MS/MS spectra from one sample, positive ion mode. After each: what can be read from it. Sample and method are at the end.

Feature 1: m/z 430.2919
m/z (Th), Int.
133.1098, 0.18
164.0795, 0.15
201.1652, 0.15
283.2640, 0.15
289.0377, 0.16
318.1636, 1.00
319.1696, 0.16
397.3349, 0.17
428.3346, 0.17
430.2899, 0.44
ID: Ion formula probably C24H41NNaO4+. This ion alone may not settle the call. RT 507 s.

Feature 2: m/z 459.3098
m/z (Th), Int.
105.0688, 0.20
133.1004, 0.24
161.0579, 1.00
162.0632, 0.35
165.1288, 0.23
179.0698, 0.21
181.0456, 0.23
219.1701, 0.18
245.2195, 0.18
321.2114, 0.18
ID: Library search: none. Formula: undetermined. Low-mass fragments fit 133.1004 C10H13+. RT 512 s.

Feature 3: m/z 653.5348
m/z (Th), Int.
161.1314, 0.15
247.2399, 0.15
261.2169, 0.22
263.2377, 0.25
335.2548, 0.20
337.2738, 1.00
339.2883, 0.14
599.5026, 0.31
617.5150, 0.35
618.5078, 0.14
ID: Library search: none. Formula: undetermined. Mass differences fit 2 H2O to 617.5150, 3 H2O to 599.5026. Low-mass fragments fit 161.1314 C12H17+. RT 522 s.

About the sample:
Sample origin: Homo sapiens
Mass spectrometer: maXis
Treatment: uncultured sputum
Material: cystic fibrosis sputum
Clinical group: cystic fibrosis
Title: WinCF pH Experiment Dec 2015
Tags: Cystic Fibrosis
